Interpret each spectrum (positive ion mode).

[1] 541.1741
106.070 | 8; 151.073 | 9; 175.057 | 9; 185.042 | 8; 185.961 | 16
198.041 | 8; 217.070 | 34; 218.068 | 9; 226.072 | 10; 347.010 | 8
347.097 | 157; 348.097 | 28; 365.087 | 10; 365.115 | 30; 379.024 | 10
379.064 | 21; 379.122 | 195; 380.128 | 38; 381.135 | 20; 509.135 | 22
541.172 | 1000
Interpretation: Ion formula probably C19H34NaO16+. Likely class: Organooxygen compounds. It comes off at 0.3 min.
Peaks:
  541.172 = C19H34NaO16+ (precursor)
  381.135 = C13H26NaO11+
  379.122 = C13H24NaO11+
  347.010 = C8H11O15+
  217.070 = C9H13O6+
  185.042 = C6H10NaO5+
  175.057 = C5H12NaO5+
  151.073 = C7H12NaO2+

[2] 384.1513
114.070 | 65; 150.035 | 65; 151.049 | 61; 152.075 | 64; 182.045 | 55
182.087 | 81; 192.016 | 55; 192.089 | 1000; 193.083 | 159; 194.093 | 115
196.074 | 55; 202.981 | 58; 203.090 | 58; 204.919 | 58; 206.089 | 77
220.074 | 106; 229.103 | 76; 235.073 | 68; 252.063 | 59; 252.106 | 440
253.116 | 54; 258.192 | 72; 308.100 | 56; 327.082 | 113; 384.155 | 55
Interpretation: Ranked ion formulas (unconfirmed): C18H21F3N3O3+, score 0.23. It comes off at 2.3 min.

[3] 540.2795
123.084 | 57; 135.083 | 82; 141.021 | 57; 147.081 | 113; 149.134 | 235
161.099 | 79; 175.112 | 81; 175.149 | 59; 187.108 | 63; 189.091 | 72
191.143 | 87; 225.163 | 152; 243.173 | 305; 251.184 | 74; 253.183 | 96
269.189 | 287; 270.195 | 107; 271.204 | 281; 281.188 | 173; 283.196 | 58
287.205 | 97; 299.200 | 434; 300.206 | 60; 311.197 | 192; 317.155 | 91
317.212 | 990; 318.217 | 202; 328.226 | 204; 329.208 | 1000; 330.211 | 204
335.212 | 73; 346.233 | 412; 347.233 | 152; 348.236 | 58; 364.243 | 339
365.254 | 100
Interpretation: Ion formula probably C27H42NO10+. It comes off at 3.6 min.
Peaks:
  365.254 = C18H37O7+
  329.208 = C21H29O3+
  328.226 = C21H30NO2+
  317.212 = C20H29O3+
  299.200 = C20H27O2+
  281.188 = C20H25O+
  271.204 = C19H27O+
  269.189 = C19H25O+
  251.184 = C12H27O5+
  243.173 = C17H23O+
  225.163 = C17H21+
  191.143 = C13H19O+
  189.091 = C12H13O2+
  175.149 = C13H19+
  175.112 = C12H15O+
  149.134 = C11H17+
  147.081 = C10H11O+

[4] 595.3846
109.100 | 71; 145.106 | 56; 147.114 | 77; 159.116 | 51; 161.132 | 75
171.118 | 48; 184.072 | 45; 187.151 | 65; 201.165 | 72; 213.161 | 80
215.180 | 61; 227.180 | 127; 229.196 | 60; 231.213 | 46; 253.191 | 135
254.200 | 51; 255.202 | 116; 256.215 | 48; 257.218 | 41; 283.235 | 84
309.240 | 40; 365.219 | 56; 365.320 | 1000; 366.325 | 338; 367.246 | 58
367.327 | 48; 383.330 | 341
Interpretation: Ion formula probably C33H55O9+. Likely class: Steroids and steroid derivatives. It comes off at 5.0 min.
Peaks:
  383.330 = C27H43O+
  367.246 = C21H35O5+
  365.320 = C27H41+
  365.219 = C17H33O8+
  309.240 = C19H33O3+
  229.196 = C17H25+
  227.180 = C17H23+
  215.180 = C16H23+
  201.165 = C15H21+
  161.132 = C12H17+
  159.116 = C12H15+
  109.100 = C8H13+
Ranked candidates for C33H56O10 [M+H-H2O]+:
  cholestane-3,7,12,25-tetrol-3-glucuronide, CC(CCCC(C)(C)O)C1CCC2C3C(O)CC4CC(OC5OC(C(=O)O)C(O)C(O)C5O)CCC4(C)C3CC(O)C12C: 35%
  CC(C)CC(CC(C)C1CCC2C3C(O)CC4CC(O)CCC4(C)C3CC(O)C12C)OC1OC(C(=O)O)C(O)C(O)C1O: 4%
  something else: 61%

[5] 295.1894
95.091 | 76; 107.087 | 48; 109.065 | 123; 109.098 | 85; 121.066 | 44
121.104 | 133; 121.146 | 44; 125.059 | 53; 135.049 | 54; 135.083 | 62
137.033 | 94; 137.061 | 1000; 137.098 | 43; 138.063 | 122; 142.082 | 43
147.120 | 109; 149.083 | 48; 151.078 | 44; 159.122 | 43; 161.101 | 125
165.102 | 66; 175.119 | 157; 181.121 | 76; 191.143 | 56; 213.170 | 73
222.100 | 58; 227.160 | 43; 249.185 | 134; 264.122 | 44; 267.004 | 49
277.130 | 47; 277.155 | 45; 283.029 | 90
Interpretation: C17H27O4+; most likely C17H26O4 as [M+H]+. No structure assigned. It comes off at 5.6 min.

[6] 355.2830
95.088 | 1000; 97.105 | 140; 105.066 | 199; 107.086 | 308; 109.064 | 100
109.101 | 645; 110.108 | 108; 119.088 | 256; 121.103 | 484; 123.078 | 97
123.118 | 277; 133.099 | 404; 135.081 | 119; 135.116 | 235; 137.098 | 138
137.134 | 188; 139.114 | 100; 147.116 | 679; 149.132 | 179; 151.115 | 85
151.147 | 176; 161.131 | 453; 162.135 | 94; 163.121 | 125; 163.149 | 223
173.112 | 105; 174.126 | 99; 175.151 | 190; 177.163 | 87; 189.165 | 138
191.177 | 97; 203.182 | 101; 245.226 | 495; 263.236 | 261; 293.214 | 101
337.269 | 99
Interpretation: Composition C21H39O4+; not identified further. Likely class: Fatty Acyls. It comes off at 5.9 min.
Peaks:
  263.236 = C18H31O+ loss of C3H8O3
  245.226 = C18H29+
  189.165 = C14H21+
  177.163 = C13H21+
  163.149 = C12H19+
  161.131 = C12H17+
  151.147 = C11H19+
  149.132 = C11H17+
  147.116 = C11H15+
  135.116 = C10H15+
  135.081 = C9H11O+
  109.101 = C8H13+
  109.064 = C7H9O+
  107.086 = C8H11+

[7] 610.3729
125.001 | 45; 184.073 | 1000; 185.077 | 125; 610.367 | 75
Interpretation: Tentatively the lipid PC 21:1;O2 (C29H56NO10P, [M+H]+). It comes off at 6.1 min.
Peaks:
  610.367 = C29H57NO10P+ (precursor)
  184.073 = C5H15NO4P+
  125.001 = C2H6O4P+

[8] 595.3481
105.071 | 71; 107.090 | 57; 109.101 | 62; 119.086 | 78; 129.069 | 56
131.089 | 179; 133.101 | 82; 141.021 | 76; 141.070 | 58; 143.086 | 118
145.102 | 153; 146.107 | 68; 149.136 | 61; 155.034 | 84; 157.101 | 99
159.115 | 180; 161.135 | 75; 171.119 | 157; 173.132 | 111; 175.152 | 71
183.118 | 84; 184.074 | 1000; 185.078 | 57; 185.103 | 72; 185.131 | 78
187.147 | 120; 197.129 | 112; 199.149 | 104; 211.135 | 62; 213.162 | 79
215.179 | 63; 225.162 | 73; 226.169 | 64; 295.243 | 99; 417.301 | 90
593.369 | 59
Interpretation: Low-mass fragments fit 173.132 C13H17+, 157.101 C12H13+, 145.102 C11H13+, 143.086 C11H11+, 141.070 C11H9+, 133.101 C10H13+, 119.086 C9H11+, 109.101 C8H13+, 105.071 C8H9+. It comes off at 6.1 min.

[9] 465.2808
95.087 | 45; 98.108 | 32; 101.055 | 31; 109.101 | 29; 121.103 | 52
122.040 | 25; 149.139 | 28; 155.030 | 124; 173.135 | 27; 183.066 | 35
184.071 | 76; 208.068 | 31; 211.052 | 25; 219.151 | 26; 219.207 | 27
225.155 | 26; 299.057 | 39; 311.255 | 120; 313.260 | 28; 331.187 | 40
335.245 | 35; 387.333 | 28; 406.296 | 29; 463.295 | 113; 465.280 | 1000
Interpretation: Low-mass fragments fit 149.139 C5H17N4O+, 109.101 C8H13+, 95.087 C7H11+. It comes off at 7.3 min.

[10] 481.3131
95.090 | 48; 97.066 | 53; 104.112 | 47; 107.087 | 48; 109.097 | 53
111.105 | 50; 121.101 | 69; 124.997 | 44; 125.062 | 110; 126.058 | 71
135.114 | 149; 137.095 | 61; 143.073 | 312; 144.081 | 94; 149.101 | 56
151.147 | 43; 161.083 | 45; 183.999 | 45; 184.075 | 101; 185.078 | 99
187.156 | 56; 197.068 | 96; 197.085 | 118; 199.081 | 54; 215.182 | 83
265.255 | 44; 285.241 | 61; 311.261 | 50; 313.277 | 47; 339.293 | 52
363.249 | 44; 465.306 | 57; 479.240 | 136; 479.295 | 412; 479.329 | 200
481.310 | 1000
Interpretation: Low-mass fragments fit 151.147 C11H19+, 144.081 C10H10N+, 121.101 C9H13+, 97.066 C6H9O+. It comes off at 7.5 min.

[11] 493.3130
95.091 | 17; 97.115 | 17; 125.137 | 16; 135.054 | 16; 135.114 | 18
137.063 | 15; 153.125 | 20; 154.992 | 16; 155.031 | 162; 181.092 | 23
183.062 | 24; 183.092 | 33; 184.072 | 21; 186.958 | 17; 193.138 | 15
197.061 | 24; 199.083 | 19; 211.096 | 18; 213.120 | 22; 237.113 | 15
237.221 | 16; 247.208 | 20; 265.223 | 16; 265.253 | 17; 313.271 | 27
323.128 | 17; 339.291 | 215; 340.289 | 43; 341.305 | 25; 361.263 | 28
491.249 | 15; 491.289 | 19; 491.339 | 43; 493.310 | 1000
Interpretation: Ion formula probably C26H46NaO7+. It comes off at 7.7 min.
Peaks:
  493.310 = C26H46NaO7+ (precursor)
  341.305 = C21H41O3+
  339.291 = C21H39O3+
  313.271 = C19H37O3+
  265.253 = C18H33O+
  237.221 = C16H29O+
  237.113 = C13H17O4+
  211.096 = C11H15O4+
  197.061 = C13H9O2+
  183.062 = C7H12NaO4+
  155.031 = C5H8NaO4+
  153.125 = C8H18NaO+

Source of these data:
Source given for the study: animalia
MS platform: maXis
Preparation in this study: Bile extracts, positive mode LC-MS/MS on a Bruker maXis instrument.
Material: bile
Method: positive mode LC-MS/MS, maXis
Project: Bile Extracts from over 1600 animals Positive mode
